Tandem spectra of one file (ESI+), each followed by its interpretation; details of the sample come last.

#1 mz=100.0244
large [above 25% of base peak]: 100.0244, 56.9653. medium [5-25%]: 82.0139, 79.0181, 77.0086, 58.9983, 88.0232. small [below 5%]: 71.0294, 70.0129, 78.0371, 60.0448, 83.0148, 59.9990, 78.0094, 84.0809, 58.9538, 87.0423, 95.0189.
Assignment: Likely magnesium adduct ion: MgC2H6NO2+. Observed at 0.2 min.

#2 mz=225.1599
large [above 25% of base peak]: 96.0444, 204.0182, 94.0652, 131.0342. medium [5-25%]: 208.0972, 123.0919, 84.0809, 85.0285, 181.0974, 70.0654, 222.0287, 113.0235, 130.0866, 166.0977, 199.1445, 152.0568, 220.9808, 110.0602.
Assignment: Ion formula probably C12H21N2O2+. Observed at 0.3 min.
Assigned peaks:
m/z 70.0654 C4H8N+ loss of C8H13NO2
m/z 84.0809 C5H10N+ loss of C7H11NO2
m/z 85.0285 C4H5O2+ loss of C8H16N2
m/z 94.0652 C6H8N+ loss of C6H13NO2
m/z 96.0444 C5H6NO+ loss of C7H15NO
m/z 110.0602 C6H8NO+ loss of C6H13NO
m/z 123.0919 C7H11N2+ loss of C5H10O2
m/z 130.0866 C6H12NO2+ loss of C6H9N
m/z 181.0974 C9H13N2O2+ loss of C3H8
m/z 199.1445 C10H19N2O2+ loss of C2H2

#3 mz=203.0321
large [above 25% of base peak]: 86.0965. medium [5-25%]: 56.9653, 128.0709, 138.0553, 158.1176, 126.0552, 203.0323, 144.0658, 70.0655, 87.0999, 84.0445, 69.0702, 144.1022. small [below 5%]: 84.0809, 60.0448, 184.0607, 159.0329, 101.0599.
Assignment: Small ions: 126.0552 C6H8NO2+, 84.0445 C4H6NO+, 70.0655 C4H8N+. Observed at 0.4 min.

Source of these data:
Organism or sample type: Homo sapiens
Instrument: Q Exactive
Study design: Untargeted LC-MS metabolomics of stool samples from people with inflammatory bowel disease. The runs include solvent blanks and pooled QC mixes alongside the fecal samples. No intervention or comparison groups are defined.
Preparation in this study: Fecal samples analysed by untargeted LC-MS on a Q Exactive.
Clinical group: inflammatory bowel disease
Material: feces
Data set: IBD Stool Samples Metabolomics
Tags: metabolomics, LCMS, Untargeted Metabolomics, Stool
